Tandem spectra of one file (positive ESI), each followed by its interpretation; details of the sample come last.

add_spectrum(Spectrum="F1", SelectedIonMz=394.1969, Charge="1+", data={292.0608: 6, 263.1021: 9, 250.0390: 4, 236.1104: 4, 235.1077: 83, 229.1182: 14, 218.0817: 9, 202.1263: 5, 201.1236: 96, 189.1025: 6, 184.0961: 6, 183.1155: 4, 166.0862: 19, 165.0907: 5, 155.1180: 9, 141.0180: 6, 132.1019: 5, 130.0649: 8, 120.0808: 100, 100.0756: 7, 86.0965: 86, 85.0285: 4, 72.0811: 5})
[M+H]+ of C19H27N3O6; a weak lead is Leu-Phe-Asp, CC(C)CC(N)C(=O)NC(Cc1ccccc1)C(=O)NC(CC(=O)O)C(=O)O or something close to it. tR 3.1 min.
Fragment ions: 72.0811: C4H10N+; 85.0285: C4H5O2+; 86.0965: C5H12N+; 100.0756: C5H10NO+; 120.0808: C8H10N+; 130.0649: C9H8N+; 132.1019: C6H14NO2+; 141.0180: C6H5O4+; 155.1180: C8H15N2O+; 165.0907: C10H13O2+; 166.0862: C9H12NO2+; 184.0961: C9H14NO3+; 189.1025: C11H13N2O+; 201.1236: C9H17N2O3+; 218.0817: C12H12NO3+; 229.1182: C10H17N2O4+; 235.1077: C12H15N2O3+; 263.1021: C13H15N2O4+

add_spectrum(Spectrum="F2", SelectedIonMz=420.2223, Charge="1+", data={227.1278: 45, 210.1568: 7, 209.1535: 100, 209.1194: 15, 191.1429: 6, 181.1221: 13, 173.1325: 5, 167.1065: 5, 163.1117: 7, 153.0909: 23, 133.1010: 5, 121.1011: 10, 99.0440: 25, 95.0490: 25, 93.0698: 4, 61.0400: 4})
Ion C19H34NO9+, likely [M+NH4]+ of C19H30O9; structure open. A better scan would help confirm this. tR 3.0 min.
Fragment ions: 93.0698: C7H9+; 95.0490: C6H7O+; 99.0440: C5H7O2+; 121.1011: C9H13+; 133.1010: C10H13+; 153.0909: C9H13O2+; 163.1117: C11H15O+; 167.1065: C10H15O2+; 173.1325: C13H17+; 181.1221: C11H17O2+; 191.1429: C13H19O+; 209.1194: C15H15N+•; 209.1535: C13H21O2+; 227.1278: C12H19O4+

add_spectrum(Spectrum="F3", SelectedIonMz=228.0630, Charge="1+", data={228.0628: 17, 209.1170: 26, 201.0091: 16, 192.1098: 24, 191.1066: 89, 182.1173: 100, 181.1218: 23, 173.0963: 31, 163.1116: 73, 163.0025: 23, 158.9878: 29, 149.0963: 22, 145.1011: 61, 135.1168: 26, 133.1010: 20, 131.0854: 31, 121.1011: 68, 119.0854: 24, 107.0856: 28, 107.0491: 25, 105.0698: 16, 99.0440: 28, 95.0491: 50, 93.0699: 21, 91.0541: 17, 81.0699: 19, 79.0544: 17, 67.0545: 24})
The ion is C11H11NNaO3+. This ion alone may not settle the call. Much of the strong signal is not assigned to this ion. tR 3.0 min.

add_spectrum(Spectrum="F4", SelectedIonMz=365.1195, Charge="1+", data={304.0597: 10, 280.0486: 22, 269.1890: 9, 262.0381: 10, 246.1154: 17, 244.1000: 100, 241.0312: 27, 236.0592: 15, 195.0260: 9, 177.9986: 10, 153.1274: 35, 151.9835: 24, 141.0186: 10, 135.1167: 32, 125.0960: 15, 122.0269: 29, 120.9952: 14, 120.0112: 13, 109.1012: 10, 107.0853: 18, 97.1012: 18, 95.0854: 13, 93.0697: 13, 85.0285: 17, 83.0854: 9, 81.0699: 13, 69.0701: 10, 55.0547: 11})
Ion C14H25N2O5S2+, likely [M+H]+ of C14H24N2O5S2; structure open. tR 3.0 min.
Fragment ions: 55.0547: C4H7+; 69.0701: C5H9+; 81.0699: C6H9+; 83.0854: C6H11+; 85.0285: C4H5O2+; 93.0697: C7H9+; 95.0854: C7H11+; 97.1012: C7H13+; 107.0853: C8H11+; 109.1012: C8H13+; 120.0112: C3H6NO2S+; 120.9952: C3H5O3S+; 122.0269: C3H8NO2S+; 125.0960: C8H13O+; 135.1167: C10H15+; 141.0186: C6H5O4+; 151.9835: C3H6NO2S2+; 153.1274: C10H17O+; 177.9986: C5H8NO2S2+; 236.0592: C8H14NO5S+; 241.0312: C6H13N2O4S2+; 244.1000: C11H18NO3S+; 246.1154: C11H20NO3S+

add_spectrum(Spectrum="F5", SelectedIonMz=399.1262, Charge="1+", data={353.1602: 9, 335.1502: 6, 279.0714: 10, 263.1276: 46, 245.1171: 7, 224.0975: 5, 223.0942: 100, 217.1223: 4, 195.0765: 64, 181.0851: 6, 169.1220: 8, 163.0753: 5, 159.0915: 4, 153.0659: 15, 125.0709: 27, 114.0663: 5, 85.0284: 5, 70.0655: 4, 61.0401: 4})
Ion C16H24NaO10+, likely [M+Na]+ of C16H24O10; structure open. A better scan would help confirm this. tR 3.0 min.
Fragment ions: 85.0284: C4H5O2+; 163.0753: C10H11O2+; 169.1220: C10H17O2+; 181.0851: C10H13O3+; 217.1223: C14H17O2+; 223.0942: C10H16NaO4+; 245.1171: C15H17O3+; 263.1276: C15H19O4+; 279.0714: C10H15O9+

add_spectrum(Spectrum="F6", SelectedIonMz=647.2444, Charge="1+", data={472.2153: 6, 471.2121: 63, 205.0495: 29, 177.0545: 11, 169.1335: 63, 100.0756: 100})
Tentative formulas, best first: C31H39N2O13+ (93% of fragment height). Losses from the precursor: C6H8O6 to 471.2121. By mass alone: 169.1335 C9H17N2O+, 100.0756 C5H10NO+. tR 3.1 min.

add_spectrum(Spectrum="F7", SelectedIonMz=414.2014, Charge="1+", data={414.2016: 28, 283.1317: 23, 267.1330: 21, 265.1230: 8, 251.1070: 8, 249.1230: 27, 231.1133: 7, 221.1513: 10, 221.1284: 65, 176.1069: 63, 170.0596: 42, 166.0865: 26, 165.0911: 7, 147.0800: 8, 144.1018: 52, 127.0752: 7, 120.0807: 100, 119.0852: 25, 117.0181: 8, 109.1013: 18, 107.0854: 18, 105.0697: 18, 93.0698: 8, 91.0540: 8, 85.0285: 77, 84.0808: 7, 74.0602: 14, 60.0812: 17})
[M+H]+ of C22H27N3O5; a weak lead is Phe-Thr-Phe, CC(O)C(NC(=O)C(N)Cc1ccccc1)C(=O)NC(Cc1ccccc1)C(=O)O or something close to it. Likely class: Polypeptides. tR 3.1 min.
Candidates for C22H27N3O5 [M+H]+, with the chance of each: Phe-Thr-Phe, CC(O)C(NC(=O)C(N)Cc1ccccc1)C(=O)NC(Cc1ccccc1)C(=O)O, p=37%; Thr-Phe-Phe, CC(O)C(N)C(=O)NC(Cc1ccccc1)C(=O)NC(Cc1ccccc1)C(=O)O, p=6%; something else, p=57%
Fragment ions: 60.0812: C3H10N+; 74.0602: C3H8NO+; 84.0808: C5H10N+; 85.0285: C4H5O2+; 91.0540: C7H7+; 93.0698: C7H9+; 105.0697: C8H9+; 107.0854: C8H11+; 109.1013: C8H13+; 117.0181: C4H5O4+; 119.0852: C9H11+; 120.0807: C8H10N+; 127.0752: C7H11O2+; 144.1018: C7H14NO2+; 147.0800: C10H11O+; 165.0911: C10H13O2+; 166.0865: C9H12NO2+; 170.0596: C11H8NO+; 176.1069: C11H14NO+; 221.1284: C12H17N2O2+; 221.1513: C12H19N3O+•; 231.1133: C13H15N2O2+; 249.1230: C13H17N2O3+; 251.1070: C17H15O2+; 265.1230: C18H17O2+; 267.1330: C13H19N2O4+; 414.2016: C22H28N3O5+ precursor

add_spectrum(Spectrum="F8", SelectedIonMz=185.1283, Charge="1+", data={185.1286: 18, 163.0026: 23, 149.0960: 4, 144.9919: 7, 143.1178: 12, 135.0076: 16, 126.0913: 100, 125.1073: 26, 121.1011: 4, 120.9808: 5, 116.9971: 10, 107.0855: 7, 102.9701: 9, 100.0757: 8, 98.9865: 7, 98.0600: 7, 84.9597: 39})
Ion C9H17N2O2+, likely [M+H]+ of C9H16N2O2; structure open. tR 3.1 min.
Candidates for C9H16N2O2 [M+H]+, with the chance of each: N-[3-(2-oxopyrrolidin-1-yl)propyl]acetamide, CC(=O)NCCCN1CCCC1=O, p=46%; something else, p=54%
Fragment ions: 98.0600: C5H8NO+; 100.0757: C5H10NO+; 107.0855: C8H11+; 125.1073: C7H13N2+; 126.0913: C7H12NO+; 143.1178: C7H15N2O+; 185.1286: C9H17N2O2+ precursor

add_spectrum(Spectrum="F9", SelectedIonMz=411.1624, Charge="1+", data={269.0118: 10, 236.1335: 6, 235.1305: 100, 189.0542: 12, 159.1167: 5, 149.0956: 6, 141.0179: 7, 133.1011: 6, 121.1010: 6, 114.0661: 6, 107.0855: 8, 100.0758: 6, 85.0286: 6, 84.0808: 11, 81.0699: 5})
Tentative formulas, best first: C16H23N6O7+ (90% of fragment height). Losses from the precursor: C6H8O6 to 235.1305. By mass alone: 133.1011 C10H13+, 121.1010 C9H13+, 114.0661 C4H8N3O+, 107.0855 C8H11+, 100.0758 C5H10NO+, 85.0286 C4H5O2+, 84.0808 C5H10N+, 81.0699 C6H9+. tR 3.1 min.

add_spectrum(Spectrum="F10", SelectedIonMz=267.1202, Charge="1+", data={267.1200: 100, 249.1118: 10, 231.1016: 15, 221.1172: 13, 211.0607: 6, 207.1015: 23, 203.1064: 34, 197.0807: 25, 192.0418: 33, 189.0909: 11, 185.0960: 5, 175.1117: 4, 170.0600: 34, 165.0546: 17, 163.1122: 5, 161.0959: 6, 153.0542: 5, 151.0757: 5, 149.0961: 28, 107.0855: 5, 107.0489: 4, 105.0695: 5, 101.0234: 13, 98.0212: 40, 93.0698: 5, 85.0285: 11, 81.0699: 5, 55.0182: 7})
The ion is C12H20NaO5+. This ion alone may not settle the call. tR 3.1 min.

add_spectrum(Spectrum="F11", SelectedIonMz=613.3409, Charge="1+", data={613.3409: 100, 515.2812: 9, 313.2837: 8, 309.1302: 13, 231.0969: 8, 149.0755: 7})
The ion is C26H54NaO14+. This ion alone may not settle the call. tR 3.1 min.

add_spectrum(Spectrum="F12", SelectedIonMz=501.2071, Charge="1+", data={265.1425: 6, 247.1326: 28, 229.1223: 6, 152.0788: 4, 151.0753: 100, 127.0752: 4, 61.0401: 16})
Tentative formulas, best first: C22H33N2O11+ (87% of fragment height). tR 3.0 min.

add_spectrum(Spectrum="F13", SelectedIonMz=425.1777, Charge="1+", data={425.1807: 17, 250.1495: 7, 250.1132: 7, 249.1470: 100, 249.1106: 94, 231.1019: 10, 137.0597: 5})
Best ion formula, uncertain: C19H30NaO9+. This ion alone may not settle the call. tR 3.0 min.
Fragment ions: 137.0597: C8H9O2+; 231.1019: C14H15O3+; 249.1106: C12H18NaO4+; 249.1470: C13H22NaO3+; 425.1807: C19H30NaO9+ precursor

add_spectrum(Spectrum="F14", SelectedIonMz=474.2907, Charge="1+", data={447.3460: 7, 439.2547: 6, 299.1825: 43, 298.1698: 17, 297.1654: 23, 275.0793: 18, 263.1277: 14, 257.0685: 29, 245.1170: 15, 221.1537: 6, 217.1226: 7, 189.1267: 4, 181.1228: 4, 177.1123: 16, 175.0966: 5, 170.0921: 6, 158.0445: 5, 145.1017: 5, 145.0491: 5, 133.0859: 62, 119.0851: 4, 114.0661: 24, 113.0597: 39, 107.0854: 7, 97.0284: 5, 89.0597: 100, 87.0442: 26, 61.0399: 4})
By mass alone: 170.0921 C7H12N3O2+, 145.1017 C11H13+, 133.0859 C6H13O3+, 114.0661 C4H8N3O+, 113.0597 C6H9O2+, 107.0854 C8H11+, 89.0597 C4H9O2+, 87.0442 C4H7O2+. Possible markers: 133.0859 (polyethylene glycol unit), 89.0597 (polyethylene glycol unit). tR 3.0 min.

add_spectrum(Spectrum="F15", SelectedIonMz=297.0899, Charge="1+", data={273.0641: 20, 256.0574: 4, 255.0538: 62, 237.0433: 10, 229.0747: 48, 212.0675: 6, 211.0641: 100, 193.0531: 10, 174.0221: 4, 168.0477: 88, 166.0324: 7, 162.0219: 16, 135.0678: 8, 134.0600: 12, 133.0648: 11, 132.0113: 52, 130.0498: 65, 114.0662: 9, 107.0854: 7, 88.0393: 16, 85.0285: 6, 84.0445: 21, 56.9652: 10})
Losses from the precursor: C5H7NO3 to 168.0477. By mass alone: 130.0498 C5H8NO3+, 114.0662 C4H8N3O+, 107.0854 C8H11+, 88.0393 C3H6NO2+, 85.0285 C4H5O2+, 84.0445 C4H6NO+. Possible markers: 84.0445 (glutamate or glutamine fragment). tR 3.0 min.

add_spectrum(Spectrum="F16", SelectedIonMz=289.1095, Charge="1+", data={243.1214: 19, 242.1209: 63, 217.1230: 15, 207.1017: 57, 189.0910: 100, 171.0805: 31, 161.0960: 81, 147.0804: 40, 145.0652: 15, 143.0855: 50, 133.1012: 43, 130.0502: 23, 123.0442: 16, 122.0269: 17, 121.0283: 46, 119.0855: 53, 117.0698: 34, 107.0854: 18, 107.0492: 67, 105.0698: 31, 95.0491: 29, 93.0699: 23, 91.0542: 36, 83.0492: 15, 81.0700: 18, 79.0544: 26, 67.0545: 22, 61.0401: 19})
Tentative formulas, best first: C16H18ClN2O+ (81% of fragment height). Top candidate: [M+H]+ of C16H17ClN2O. Under C16H18ClN2O+: peaks explained: 171.0805 C12H11O+, 161.0960 C11H13O+, 147.0804 C10H11O+, 145.0652 C10H9O+, 143.0855 C11H11+, 133.1012 C10H13+, 119.0855 C9H11+, 117.0698 C9H9+, 107.0854 C8H11+, 107.0492 C7H7O+, 105.0698 C8H9+, 95.0491 C6H7O+, 93.0699 C7H9+, 91.0542 C7H7+, 83.0492 C5H7O+, 81.0700 C6H9+, 79.0544 C6H7+, 67.0545 C5H7+. tR 3.1 min.

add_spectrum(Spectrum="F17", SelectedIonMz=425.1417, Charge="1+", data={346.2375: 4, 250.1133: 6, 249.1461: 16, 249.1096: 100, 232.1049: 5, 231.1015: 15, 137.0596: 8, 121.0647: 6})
Ion C18H26NaO10+, likely [M+Na]+ of C18H26O10; structure open. tR 3.0 min.
Fragment ions: 121.0647: C8H9O+; 137.0596: C8H9O2+; 231.1015: C14H15O3+; 249.1096: C12H18NaO4+; 249.1461: C13H22NaO3+

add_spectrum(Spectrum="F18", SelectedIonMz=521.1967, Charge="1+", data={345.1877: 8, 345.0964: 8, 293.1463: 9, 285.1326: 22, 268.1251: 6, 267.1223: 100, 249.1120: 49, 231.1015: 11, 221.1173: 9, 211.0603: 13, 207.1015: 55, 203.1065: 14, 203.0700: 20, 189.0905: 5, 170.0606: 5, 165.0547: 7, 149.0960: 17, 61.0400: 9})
Tentative formulas, best first: C21H33N2O13+ (97% of fragment height). Under C21H33N2O13+: fragments: 345.0964 C18H17O7+, 285.1326 C14H21O6+, 267.1223 C14H19O5+, 249.1120 C14H17O4+, 231.1015 C14H15O3+, 221.1173 C13H17O3+, 211.0603 C10H11O5+, 207.1015 C12H15O3+, 203.1065 C13H15O2+, 203.0700 C12H11O3+, 189.0905 C12H13O2+, 170.0606 C11H8NO+, 165.0547 C9H9O3+, 149.0960 C10H13O+. tR 3.1 min.

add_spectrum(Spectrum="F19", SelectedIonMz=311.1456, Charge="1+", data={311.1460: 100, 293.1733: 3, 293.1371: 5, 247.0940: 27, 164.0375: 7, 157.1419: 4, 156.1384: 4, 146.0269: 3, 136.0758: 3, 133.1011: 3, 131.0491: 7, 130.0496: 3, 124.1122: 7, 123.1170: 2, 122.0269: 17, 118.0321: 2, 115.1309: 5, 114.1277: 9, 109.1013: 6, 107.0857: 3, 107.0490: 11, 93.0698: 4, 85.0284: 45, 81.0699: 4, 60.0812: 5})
Ion C14H24NaO6+, likely [M+Na]+ of C14H24O6; structure open. tR 3.0 min.
Fragment ions: 81.0699: C6H9+; 85.0284: C4H5O2+; 93.0698: C7H9+; 107.0490: C7H7O+; 107.0857: C8H11+; 109.1013: C8H13+; 123.1170: C9H15+; 131.0491: C9H7O+; 133.1011: C10H13+; 293.1371: C14H22NaO5+; 311.1460: C14H24NaO6+ precursor

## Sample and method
Organism: Homo sapiens
Mass spectrometer: Q Exactive
Study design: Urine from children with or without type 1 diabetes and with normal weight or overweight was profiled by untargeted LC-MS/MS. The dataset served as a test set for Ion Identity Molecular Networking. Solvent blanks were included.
Material: urine
Method: C18 RP-UHPLC, positive mode, Q Exactive
Dataset: IIN - Seed Urine Data
Tags: Urine, Diabetes, Human
